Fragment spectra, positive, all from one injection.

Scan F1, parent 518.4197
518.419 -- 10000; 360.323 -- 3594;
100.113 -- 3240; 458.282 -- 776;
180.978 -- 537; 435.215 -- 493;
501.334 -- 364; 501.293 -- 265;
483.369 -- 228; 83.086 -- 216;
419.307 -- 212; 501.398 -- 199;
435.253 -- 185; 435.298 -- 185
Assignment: By mass alone: 100.113 C6H14N+, 83.086 C6H11+. Candidate ion formulas, none certain: C32H56NO4+, score 0.28. RT 264 s.

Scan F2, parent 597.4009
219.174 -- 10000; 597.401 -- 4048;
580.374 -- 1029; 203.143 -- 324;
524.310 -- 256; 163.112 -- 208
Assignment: Mass differences fit NH3 to 580.374. Candidate ion formulas, none certain: C34H53N4O5+, score 0.23. RT 191 s.

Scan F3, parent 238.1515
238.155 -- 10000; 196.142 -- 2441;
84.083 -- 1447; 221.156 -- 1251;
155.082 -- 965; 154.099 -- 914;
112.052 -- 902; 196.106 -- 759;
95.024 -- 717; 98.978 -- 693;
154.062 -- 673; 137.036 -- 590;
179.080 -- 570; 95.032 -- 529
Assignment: Mass differences fit C2H2O to 196.142, C3H6 to 196.106, C3H9N to 179.080. RT 321 s.

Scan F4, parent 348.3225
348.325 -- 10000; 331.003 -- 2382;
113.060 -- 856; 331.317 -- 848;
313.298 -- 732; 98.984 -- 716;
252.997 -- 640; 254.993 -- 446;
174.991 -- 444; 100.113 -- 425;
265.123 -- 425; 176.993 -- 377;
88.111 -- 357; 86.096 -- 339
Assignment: By mass alone: 100.113 C6H14N+, 86.096 C5H12N+. RT 232 s.

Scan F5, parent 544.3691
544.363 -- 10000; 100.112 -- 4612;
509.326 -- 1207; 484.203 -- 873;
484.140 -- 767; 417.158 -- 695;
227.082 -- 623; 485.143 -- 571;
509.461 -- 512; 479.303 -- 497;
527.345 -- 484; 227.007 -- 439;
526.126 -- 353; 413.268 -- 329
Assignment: Mass differences fit NH3 to 527.345. By mass alone: 100.112 C6H14N+. RT 274 s.

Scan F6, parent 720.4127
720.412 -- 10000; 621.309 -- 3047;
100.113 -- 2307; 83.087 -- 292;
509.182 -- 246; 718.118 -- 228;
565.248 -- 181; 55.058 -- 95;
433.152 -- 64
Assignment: By mass alone: 100.113 C6H14N+. Candidate ion formulas, none certain: C39H62NO9S+, score 0.35. RT 280 s.

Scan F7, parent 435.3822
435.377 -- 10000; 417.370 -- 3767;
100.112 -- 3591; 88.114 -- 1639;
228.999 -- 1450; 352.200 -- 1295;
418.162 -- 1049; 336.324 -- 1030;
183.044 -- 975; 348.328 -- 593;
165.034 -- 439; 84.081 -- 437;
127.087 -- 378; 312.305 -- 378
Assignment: By mass alone: 127.087 C6H11N2O+, 100.112 C6H14N+, 84.081 C5H10N+. RT 235 s.

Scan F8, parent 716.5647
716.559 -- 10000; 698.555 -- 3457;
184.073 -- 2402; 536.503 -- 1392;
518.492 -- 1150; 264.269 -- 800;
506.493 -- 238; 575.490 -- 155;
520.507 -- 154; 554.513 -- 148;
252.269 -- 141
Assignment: Mass differences fit H2O to 698.555, C6H12O6 to 536.503. RT 354 s.

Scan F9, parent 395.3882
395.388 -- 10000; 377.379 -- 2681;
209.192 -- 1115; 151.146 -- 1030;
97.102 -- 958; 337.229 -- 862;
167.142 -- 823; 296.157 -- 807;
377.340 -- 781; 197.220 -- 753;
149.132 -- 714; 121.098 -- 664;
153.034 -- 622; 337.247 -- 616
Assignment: Tentative composition C26H51O2+. RT 221 s.

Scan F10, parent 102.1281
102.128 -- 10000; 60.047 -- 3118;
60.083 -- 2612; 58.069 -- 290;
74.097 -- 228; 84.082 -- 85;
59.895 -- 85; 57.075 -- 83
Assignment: Tentative composition C6H16N+. RT 203 s.

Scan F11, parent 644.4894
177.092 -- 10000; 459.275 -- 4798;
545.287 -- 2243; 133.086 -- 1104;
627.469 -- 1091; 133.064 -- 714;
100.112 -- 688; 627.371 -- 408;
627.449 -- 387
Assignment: By mass alone: 133.086 C6H13O3+, 100.112 C6H14N+. Candidate ion formulas, none certain: C39H66NO6+, score 0.12. RT 197 s.

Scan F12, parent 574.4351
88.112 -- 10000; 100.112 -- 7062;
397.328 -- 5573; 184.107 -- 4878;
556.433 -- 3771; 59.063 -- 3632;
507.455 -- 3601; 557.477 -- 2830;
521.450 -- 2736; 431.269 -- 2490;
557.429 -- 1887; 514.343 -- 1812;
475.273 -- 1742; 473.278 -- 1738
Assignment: By mass alone: 100.112 C6H14N+, 88.112 C5H14N+. RT 300 s.

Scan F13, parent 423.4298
324.326 -- 10000 [C21H42NO+ (loss of C6H13N)]; 88.113 -- 7031 [C5H14N+];
88.078 -- 4504; 405.365 -- 3032;
423.435 -- 1240 [C27H55N2O+ precursor]; 100.113 -- 876;
340.189 -- 590; 149.023 -- 563;
340.169 -- 521; 127.080 -- 446;
388.344 -- 445; 363.325 -- 431;
339.174 -- 416; 315.999 -- 402
Assignment: Tentative composition C27H55N2O+. RT 230 s.

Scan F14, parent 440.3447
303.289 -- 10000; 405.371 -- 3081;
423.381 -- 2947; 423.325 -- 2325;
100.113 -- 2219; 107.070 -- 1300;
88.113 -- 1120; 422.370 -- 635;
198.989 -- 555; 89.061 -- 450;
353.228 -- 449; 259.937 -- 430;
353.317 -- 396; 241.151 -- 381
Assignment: By mass alone: 107.070 C4H11O3+, 88.113 C5H14N+. RT 242 s.

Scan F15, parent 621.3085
621.307 -- 10000 [C33H51O7P2+ precursor]; 509.183 -- 5063;
565.245 -- 4226 [C29H43O7P2+ (loss of C4H8)]; 453.121 -- 2234 [C21H27O7P2+ (loss of C12H24)];
335.177 -- 2029 [C19H28O3P+]; 279.114 -- 1656 [C15H20O3P+];
271.206 -- 1477 [C19H27O+]; 223.051 -- 1216 [C11H12O3P+];
433.154 -- 712 [C19H31O7P2+ (loss of C14H20)]; 397.060 -- 662 [C17H19O7P2+];
215.143 -- 657 [C15H19O+]; 297.125 -- 301 [C15H22O4P+];
241.062 -- 293 [C11H14O4P+]; 243.174 -- 285 [C17H23O+]
Assignment: C33H51O7P2+; most likely C33H50O7P2 as [M+H]+. No structure assigned. RT 278 s.
Possible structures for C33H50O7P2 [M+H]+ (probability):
  CC(C)(C)c1ccc(OP2OCC3(CO2)COP(=O)(Oc2ccc(C(C)(C)C)cc2C(C)(C)C)OC3)c(C(C)(C)C)c1, p=0.30
  CC(C)(C)c1ccc(OP2(=O)OCC3(CO2)COP(=O)(c2ccc(C(C)(C)C)cc2C(C)(C)C)OC3)c(C(C)(C)C)c1 (in silico), p=0.04
  not listed, p=0.66

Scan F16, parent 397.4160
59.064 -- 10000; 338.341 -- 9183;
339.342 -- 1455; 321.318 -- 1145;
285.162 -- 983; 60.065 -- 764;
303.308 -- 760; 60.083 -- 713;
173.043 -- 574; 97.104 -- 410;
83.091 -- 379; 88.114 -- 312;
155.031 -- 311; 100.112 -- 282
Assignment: C25H53N2O+; most likely C25H53N2O as [M]+. No structure assigned. RT 270 s.

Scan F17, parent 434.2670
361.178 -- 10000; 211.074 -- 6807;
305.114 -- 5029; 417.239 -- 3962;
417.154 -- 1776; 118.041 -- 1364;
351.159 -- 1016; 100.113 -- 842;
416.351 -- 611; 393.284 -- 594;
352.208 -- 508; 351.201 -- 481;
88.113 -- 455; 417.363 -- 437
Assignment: By mass alone: 100.113 C6H14N+. Candidate ion formulas, none certain: C21H41NO6P+, score 0.27. RT 219 s.

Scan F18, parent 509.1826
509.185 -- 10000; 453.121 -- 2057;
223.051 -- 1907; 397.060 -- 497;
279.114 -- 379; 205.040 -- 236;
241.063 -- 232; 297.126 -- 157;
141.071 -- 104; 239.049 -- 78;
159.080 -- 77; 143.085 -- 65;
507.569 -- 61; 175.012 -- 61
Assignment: Likely metal adduct ion. RT 280 s.

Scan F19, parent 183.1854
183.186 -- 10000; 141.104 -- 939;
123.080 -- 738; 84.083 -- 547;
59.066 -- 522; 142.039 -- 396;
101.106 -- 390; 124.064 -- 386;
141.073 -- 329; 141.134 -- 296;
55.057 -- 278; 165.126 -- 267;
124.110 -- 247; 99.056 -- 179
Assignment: Tentative composition C11H23N2+. This scan alone may not settle the call. RT 232 s.

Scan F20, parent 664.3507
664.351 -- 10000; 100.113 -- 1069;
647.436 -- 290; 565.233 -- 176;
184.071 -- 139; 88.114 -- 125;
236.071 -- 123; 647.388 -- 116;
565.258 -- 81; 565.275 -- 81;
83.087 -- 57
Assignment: By mass alone: 100.113 C6H14N+, 83.087 C6H11+. RT 205 s.

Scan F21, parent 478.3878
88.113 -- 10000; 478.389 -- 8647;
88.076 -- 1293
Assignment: Tentative composition C29H52NO4+. This spectrum alone may not be enough to confirm it. RT 321 s.

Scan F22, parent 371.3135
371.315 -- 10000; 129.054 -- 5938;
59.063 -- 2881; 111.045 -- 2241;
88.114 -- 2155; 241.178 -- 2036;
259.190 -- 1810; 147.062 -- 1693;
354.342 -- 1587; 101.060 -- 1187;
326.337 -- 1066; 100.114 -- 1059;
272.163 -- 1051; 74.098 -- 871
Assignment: C22H43O4+; most likely C22H42O4 as [M+H]+. No structure assigned. RT 217 s.

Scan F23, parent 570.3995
377.342 -- 10000 [C25H45O2+ (loss of C6H11NO6)]; 570.400 -- 3489 [C31H56NO8+ precursor];
517.351 -- 1436 [C31H49O6+ (loss of 2 H2O + NH3)]; 553.372 -- 888 [C31H53O8+ (loss of NH3)];
401.340 -- 594 [C27H45O2+ (loss of C4H11NO6)]; 442.342 -- 369;
419.352 -- 350; 443.350 -- 312
Assignment: Tentatively CCCCCCCCCCCCCCCCCCCc1cc(O)cc(OC2OC(C(=O)O)C(O)C(O)C2O)c1 or a related isomer (C31H52O8, [M+NH4]+). RT 184 s.
Possible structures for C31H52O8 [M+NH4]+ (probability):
  CCCCCCCCCCCCCCCCCCCc1cc(O)cc(OC2OC(C(=O)O)C(O)C(O)C2O)c1, p=0.70
  not listed, p=0.30

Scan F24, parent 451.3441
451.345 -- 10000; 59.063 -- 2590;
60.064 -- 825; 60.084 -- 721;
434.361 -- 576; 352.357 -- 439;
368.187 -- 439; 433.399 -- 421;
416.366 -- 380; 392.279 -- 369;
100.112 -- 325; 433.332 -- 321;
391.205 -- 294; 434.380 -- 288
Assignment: By mass alone: 100.112 C6H14N+. RT 236 s.

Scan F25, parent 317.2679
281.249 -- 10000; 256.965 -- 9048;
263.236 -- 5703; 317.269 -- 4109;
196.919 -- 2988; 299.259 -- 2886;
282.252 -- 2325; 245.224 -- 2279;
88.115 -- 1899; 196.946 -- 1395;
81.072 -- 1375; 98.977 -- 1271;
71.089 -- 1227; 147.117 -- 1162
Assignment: Tentatively 9,10-Dihydroxystearic acid, CCCCCCCCC(O)C(O)CCCCCCCC(=O)O or a related isomer (C18H36O4, [M+H]+). RT 183 s.

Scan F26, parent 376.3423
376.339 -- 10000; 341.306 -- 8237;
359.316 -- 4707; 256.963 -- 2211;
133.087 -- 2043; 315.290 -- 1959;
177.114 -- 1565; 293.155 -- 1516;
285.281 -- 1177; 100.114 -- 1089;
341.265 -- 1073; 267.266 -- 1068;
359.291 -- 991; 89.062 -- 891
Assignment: Mass differences fit NH3 to 359.316, H2O + NH3 to 341.306, C3H9NO2 to 285.281. By mass alone: 133.087 C6H13O3+. Often a marker: 133.087 (polyethylene glycol unit); isomers are possible. RT 212 s.

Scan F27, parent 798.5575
798.562 -- 10000 [C44H81NO9P+ precursor]; 780.551 -- 5542 [C44H79NO8P+ (loss of H2O)];
184.073 -- 1709 [C5H15NO4P+]; 178.127 -- 121;
718.581 -- 115
Assignment: C44H81NO9P+; most likely C44H80NO9P as [M+H]+. No structure assigned. Likely class: Glycerophospholipids. RT 282 s.

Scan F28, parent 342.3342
325.311 -- 10000 [C21H41O2+ (loss of NH3)]; 342.338 -- 4094 [C21H44NO2+ precursor];
307.302 -- 1209; 255.234 -- 905;
241.220 -- 861; 289.286 -- 823;
269.245 -- 775; 213.187 -- 756;
149.135 -- 745; 199.169 -- 740 [C12H23O2+ (loss of C9H21N)];
227.197 -- 675; 135.115 -- 632;
171.138 -- 586 [C10H19O2+ (loss of C11H25N)]; 185.154 -- 522 [C11H21O2+ (loss of C10H23N)]
Assignment: Ion formula C21H44NO2+; adduct and structure open. This scan alone may not settle the call. RT 239 s.

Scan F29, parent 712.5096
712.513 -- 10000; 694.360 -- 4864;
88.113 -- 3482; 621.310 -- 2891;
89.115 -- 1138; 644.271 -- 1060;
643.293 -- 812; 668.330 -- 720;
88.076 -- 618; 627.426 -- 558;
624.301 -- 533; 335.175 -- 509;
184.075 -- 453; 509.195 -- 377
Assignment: By mass alone: 88.113 C5H14N+, 88.076 C4H10NO+. RT 277 s.

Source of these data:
Organism: Homo sapiens
Study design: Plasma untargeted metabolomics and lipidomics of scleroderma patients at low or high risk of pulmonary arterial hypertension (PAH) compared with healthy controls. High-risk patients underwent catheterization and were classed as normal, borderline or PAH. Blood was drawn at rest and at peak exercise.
Clinical group: healthy control
Treatment: rest
Material: plasma
Method: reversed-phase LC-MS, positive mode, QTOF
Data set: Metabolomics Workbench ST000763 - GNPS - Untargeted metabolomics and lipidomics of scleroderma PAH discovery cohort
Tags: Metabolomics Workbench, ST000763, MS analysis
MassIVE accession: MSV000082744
